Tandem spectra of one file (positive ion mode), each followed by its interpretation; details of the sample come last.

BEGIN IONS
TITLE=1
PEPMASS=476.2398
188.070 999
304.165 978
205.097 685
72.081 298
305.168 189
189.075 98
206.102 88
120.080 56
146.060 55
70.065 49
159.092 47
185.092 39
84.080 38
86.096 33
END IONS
Tentative formulas, best first: C24H34N3O7+ (93% of fragment height). By mass alone: 120.080 C8H10N+, 72.081 C4H10N+. RT = 280 s

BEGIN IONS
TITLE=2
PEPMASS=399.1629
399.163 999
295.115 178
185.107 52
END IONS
C17H28NaO9+; most likely C17H28O9 as [M+Na]+. No structure assigned. Class: Carboxylic acids and derivatives. This scan alone may not settle the call. RT = 410 s.
Peak assignments: 295.115 C13H20NaO6+ loss of C4H8O3; 399.163 C17H28NaO9+ (precursor)
Ranked candidates for C17H28O9 [M+Na]+: COC(=O)CC(C)OC(=O)CC(C)OC(=O)CC(C)OC(=O)CC(C)O (in silico) 15%; none of these 85%

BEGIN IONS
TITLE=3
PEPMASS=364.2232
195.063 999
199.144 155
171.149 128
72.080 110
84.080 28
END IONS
C19H30N3O4+; most likely C19H29N3O4 as [M+H]+. No structure assigned. Class: Benzene and substituted derivatives. RT = 273 s.
Peak assignments: 72.080 C4H10N+; 171.149 C9H19N2O+ loss of C10H11NO3; 195.063 C8H9N3O3+•; 199.144 C10H19N2O2+ loss of C9H11NO2

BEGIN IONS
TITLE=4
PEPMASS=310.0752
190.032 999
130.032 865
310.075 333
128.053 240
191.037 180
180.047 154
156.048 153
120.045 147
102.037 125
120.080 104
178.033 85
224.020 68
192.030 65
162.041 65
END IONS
Tentative formulas, best first: C14H16NO5S+ (87% of fragment height). By mass alone: 120.080 C8H10N+. RT = 267 s

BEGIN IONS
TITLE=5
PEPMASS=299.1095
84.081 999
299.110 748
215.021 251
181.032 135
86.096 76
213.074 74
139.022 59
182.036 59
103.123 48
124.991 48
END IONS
By mass alone: 86.096 C5H12N+, 84.081 C5H10N+. RT = 289 s

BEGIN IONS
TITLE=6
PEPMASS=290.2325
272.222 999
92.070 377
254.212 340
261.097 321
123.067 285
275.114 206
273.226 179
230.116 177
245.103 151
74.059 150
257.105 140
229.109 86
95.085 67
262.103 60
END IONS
Tentative formulas, best first: C15H32NO4+ (38% of fragment height). If right, neutral C15H31NO4, [M+H]+. Under C15H32NO4+: main product ions: 272.222 C15H30NO3+, 254.212 C15H28NO2+, 95.085 C7H11+, 92.070 C3H10NO2+, 74.059 C3H8NO+. Losses from the precursor: H2O to 272.222, 2 H2O to 254.212. RT = 358 s

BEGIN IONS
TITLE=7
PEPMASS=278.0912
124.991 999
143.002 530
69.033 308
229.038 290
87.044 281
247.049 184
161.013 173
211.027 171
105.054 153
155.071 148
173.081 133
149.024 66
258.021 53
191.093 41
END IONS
Losses from the precursor: CH5N to 247.049. By mass alone: 105.054 C4H9O3+, 87.044 C4H7O2+, 69.033 C4H5O+. RT = 305 s

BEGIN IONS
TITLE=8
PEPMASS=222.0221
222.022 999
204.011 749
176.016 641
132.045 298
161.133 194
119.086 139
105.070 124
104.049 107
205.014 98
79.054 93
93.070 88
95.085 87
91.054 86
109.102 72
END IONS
[M+H]+ of C10H7NO3S, probably Aeruginoic acid, O=C(O)c1csc(-c2ccccc2O)n1. RT = 410 s.
Peak assignments: 91.054 C7H7+ loss of C3HNO3S; 104.049 C7H6N+ loss of C3H2O3S; 132.045 C8H6NO+ loss of C2H2O2S; 176.016 C9H6NOS+ loss of CH2O2; 204.011 C10H6NO2S+ loss of H2O; 222.022 C10H8NO3S+ (precursor)
Ranked candidates for C10H7NO3S [M+H]+: Aeruginoic acid, O=C(O)c1csc(-c2ccccc2O)n1 74%; none of these 26%

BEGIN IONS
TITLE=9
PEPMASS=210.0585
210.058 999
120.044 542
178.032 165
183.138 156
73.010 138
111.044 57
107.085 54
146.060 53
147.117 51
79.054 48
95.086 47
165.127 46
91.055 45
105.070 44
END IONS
[M+H]+ of C10H11NO2S; a weak lead is Aerugine, OCC1CSC(c2ccccc2O)=N1 or something close to it. Class: Phenols. RT = 329 s.
Peak assignments: 73.010 C3H5S+ loss of C7H7NO2; 79.054 C6H7+ loss of C4H5NO2S; 91.055 C7H7+ loss of C3H5NO2S; 95.086 C7H11+ loss of C3HNO2S; 105.070 C8H9+ loss of C2H3NO2S; 107.085 C8H11+ loss of C2HNO2S; 111.044 C6H7O2+ loss of C4H5NS; 120.044 C7H6NO+ loss of C3H6OS; 146.060 C9H8NO+ loss of CH4OS; 178.032 C9H8NOS+ loss of CH4O; 210.058 C10H12NO2S+ (precursor)
Ranked candidates for C10H11NO2S [M+H]+: Aerugine, OCC1CSC(c2ccccc2O)=N1 32%; OCC1CSC(c2cccc(O)c2)=N1 (in silico) 4%; OCC1CSC(c2ccc(O)cc2)=N1 (in silico) 3%; none of these 61%

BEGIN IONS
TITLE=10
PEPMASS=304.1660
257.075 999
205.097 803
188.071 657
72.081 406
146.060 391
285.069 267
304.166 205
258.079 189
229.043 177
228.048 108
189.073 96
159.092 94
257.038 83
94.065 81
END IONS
Tentative composition C16H22N3O3+. Class: Carboxylic acids and derivatives. RT = 247 s.
Peak assignments: 72.081 C4H10N+; 94.065 C6H8N+; 146.060 C9H8NO+ loss of C7H14N2O2; 159.092 C10H11N2+ loss of C6H11NO3; 188.071 C11H10NO2+ loss of C5H12N2O; 205.097 C11H13N2O2+ loss of C5H9NO; 304.166 C16H22N3O3+ (precursor)

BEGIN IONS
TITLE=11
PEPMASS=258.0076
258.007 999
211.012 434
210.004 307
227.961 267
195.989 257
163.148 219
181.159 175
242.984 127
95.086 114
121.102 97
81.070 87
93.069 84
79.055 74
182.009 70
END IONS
C10H12NOS3+; most likely C10H11NOS3 as [M+H]+. No structure assigned. RT = 431 s.
Peak assignments: 79.055 C6H7+ loss of C4H5NOS3; 81.070 C6H9+ loss of C4H3NOS3; 93.069 C7H9+ loss of C3H3NOS3; 95.086 C7H11+ loss of C3HNOS3; 182.009 C8H8NS2+ loss of C2H4OS; 195.989 C8H6NOS2+ loss of C2H6S; 210.004 C9H8NOS2+ loss of CH4S; 211.012 C9H9NOS2+•; 227.961 C8H6NOS3+ loss of C2H6; 242.984 C9H9NOS3+•; 258.007 C10H12NOS3+ (precursor)
Ranked candidates for C10H11NOS3 [M+H]+: CSc1ccc(SC)c2c1NC(=O)CS2 (in silico) 7%; 6-methoxy-2,5-bis(methylsulfanyl)-1,3-benzothiazole, COc1cc2sc(SC)nc2cc1SC 7%; none of these 86%

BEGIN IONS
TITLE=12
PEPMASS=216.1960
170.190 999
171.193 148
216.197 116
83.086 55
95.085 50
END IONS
C12H26NO2+; most likely C12H25NO2 as [M+H]+. No structure assigned. Class: Carboxylic acids and derivatives. RT = 466 s.
Peak assignments: 83.086 C6H11+ loss of C6H15NO2; 95.085 C7H11+ loss of C5H15NO2; 170.190 C11H24N+ loss of CH2O2; 216.197 C12H26NO2+ (precursor)
Ranked candidates for C12H25NO2 [M+H]+: 2-(ethylamino)decanoic acid, CCCCCCCCC(NCC)C(=O)O 7%; 2-aminododecanoic acid, CCCCCCCCCCC(N)C(=O)O 4%; none of these 89%

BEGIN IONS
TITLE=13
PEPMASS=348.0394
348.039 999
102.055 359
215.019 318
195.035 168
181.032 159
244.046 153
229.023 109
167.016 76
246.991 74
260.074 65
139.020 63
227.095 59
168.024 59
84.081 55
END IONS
Tentative composition C13H18NO4S3+. RT = 333 s.
Peak assignments: 84.081 C5H10N+; 102.055 C4H8NO2+; 167.016 C8H7O2S+ loss of C5H11NO2S2; 168.024 C8H8O2S+•; 181.032 C9H9O2S+ loss of C4H9NO2S2; 195.035 C9H9NO2S+•; 215.019 C9H11O2S2+ loss of C4H7NO2S; 229.023 C9H11NO2S2+•; 244.046 C10H14NO2S2+ loss of C3H4O2S; 246.991 C9H11O2S3+ loss of C4H7NO2; 348.039 C13H18NO4S3+ (precursor)

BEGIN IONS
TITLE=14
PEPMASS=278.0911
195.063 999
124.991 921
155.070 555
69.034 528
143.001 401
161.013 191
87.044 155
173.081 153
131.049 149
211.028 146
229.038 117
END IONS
By mass alone: 173.081 C8H13O4+, 155.070 C8H11O3+, 87.044 C4H7O2+, 69.034 C4H5O+. RT = 419 s

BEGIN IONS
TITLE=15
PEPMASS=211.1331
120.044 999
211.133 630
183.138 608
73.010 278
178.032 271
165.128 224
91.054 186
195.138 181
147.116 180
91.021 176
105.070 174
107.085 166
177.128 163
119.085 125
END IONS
Tentative composition C12H19O3+. RT = 326 s

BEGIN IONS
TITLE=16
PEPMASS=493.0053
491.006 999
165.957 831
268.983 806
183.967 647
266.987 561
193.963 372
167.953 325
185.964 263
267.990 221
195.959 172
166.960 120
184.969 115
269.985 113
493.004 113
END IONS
Reads as inorganic or metal-containing ion. RT = 443 s

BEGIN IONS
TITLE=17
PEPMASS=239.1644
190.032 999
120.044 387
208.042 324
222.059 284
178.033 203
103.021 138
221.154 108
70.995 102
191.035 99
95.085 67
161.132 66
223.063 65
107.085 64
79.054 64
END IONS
Losses from the precursor: H2O to 221.154. By mass alone: 95.085 C7H11+, 79.054 C6H7+. RT = 400 s

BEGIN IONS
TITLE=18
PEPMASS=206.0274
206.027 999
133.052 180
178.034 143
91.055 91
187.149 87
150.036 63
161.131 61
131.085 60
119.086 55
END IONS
Tentative composition C10H8NO2S+. This spectrum alone may not be enough to confirm it. RT = 440 s

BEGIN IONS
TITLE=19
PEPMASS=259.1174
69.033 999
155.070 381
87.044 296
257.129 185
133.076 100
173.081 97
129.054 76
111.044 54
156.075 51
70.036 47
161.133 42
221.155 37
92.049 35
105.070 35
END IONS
C12H19O6+; most likely C12H18O6 as [M+H]+. No structure assigned. RT = 419 s.
Peak assignments: 69.033 C4H5O+ loss of C8H14O5; 87.044 C4H7O2+ loss of C8H12O4; 111.044 C6H7O2+ loss of C6H12O4; 129.054 C6H9O3+ loss of C6H10O3; 155.070 C8H11O3+ loss of C4H8O3; 173.081 C8H13O4+ loss of C4H6O2
Ranked candidates for C12H18O6 [M+H]+: 4,8,12-trimethyl-1,5,9-trioxacyclododecane-2,6,10-trione, CC1CC(=O)OC(C)CC(=O)OC(C)CC(=O)O1 8%; 3,8,12-trimethyl-1,5,9-trioxacyclododecane-2,6,10-trione, CC1CC(=O)OCC(C)C(=O)OC(C)CC(=O)O1 5%; 3-[3-[(Z)-but-2-enoyl]oxybutanoyloxy]butanoic acid, CC=CC(=O)OC(C)CC(=O)OC(C)CC(=O)O 4%; none of these 83%

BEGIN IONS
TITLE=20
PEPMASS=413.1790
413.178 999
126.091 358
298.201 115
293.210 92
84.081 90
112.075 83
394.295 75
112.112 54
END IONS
By mass alone: 126.091 C7H12NO+, 112.112 C7H14N+, 84.081 C5H10N+. RT = 464 s

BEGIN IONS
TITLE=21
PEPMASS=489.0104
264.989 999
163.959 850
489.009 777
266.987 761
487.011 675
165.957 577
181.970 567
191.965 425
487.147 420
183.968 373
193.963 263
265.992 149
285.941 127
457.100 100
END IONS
Unknown. RT = 436 s

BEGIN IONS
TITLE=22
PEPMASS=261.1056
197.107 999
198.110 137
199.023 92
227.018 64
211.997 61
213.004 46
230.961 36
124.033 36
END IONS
Tentative formulas, best first: C14H17N2OS+ (36% of fragment height). RT = 344 s

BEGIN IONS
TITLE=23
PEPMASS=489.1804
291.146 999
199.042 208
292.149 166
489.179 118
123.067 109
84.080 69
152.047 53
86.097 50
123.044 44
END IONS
Tentative formulas, best first: C23H29N4O6S+ (92% of fragment height). RT = 367 s

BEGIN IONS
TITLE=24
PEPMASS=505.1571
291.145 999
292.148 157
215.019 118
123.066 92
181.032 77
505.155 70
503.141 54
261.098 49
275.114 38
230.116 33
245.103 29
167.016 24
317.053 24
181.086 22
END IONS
Tentative formulas, best first: C23H29N4O5S2+ (97% of fragment height). By mass alone: 123.066 C5H7N4+. RT = 393 s

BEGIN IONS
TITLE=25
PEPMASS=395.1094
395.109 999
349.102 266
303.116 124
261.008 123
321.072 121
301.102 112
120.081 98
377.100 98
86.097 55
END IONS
Tentative composition C18H23N2O4S2+. RT = 312 s.
Peak assignments: 86.097 C5H12N+; 120.081 C8H10N+; 261.008 C12H7NO4S+•; 303.116 C16H19N2O2S+ loss of C2H4O2S; 321.072 C15H17N2O2S2+ loss of C3H6O2; 395.109 C18H23N2O4S2+ (precursor)
Ranked candidates for C18H22N2O4S2 [M+H]+: 2-(azocan-1-yl)-5-(thiophen-2-ylsulfonylamino)benzoic acid, O=C(O)c1cc(NS(=O)(=O)c2cccs2)ccc1N1CCCCCCC1 11%; CSCCC(C(=O)O)N(c1cccc(N)c1)c1ccccc1S(C)(=O)=O 5%; none of these 84%

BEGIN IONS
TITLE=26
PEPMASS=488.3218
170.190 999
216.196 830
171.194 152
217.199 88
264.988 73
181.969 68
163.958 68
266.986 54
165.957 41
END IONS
Tentative composition C25H46NO8+. RT = 466 s.
Peak assignments: 170.190 C11H24N+; 216.196 C12H26NO2+

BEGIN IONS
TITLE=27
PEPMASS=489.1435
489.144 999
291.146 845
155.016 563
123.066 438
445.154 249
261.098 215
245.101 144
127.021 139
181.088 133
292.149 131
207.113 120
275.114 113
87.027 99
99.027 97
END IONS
Tentative formulas, best first: C22H25N4O7S+ (92% of fragment height). Losses from the precursor: CO2 to 445.154. By mass alone: 123.066 C5H7N4+. RT = 315 s

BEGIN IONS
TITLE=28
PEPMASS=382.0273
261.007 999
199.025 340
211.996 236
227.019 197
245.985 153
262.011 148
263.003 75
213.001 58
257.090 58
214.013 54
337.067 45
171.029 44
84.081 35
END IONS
No confident match or formula. RT = 346 s

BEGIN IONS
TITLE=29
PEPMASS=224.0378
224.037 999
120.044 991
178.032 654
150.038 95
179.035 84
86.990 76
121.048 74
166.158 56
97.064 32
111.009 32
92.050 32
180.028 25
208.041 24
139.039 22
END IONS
[M+H]+ of C10H9NO3S; best candidate, uncertain: Dihydroaeruginoic acid, O=C(O)C1CSC(c2ccccc2O)=N1. Class: Carboxylic acids and derivatives. RT = 369 s.
Peak assignments: 86.990 C3H3OS+ loss of C7H7NO2; 120.044 C7H6NO+ loss of C3H4O2S; 150.038 C8H8NS+ loss of C2H2O3; 178.032 C9H8NOS+ loss of CH2O2; 224.037 C10H10NO3S+ (precursor)
Ranked candidates for C10H9NO3S [M+H]+: Dihydroaeruginoic acid, O=C(O)C1CSC(c2ccccc2O)=N1 61%; O=C(O)C1CSC(c2ccc(O)cc2)=N1 4%; none of these 35%

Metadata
Organism or sample type: Burkholderia cenocepacia
Instrument: impact II
Preparation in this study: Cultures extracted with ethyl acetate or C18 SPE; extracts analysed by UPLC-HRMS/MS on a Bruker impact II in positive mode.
Sample metadata: strain: K56-2; medium: synthetic CF sputum medium (SCFM2); method: positive mode, impact II; genotype: hmgA mutant (pyomelanin-producing)
Project: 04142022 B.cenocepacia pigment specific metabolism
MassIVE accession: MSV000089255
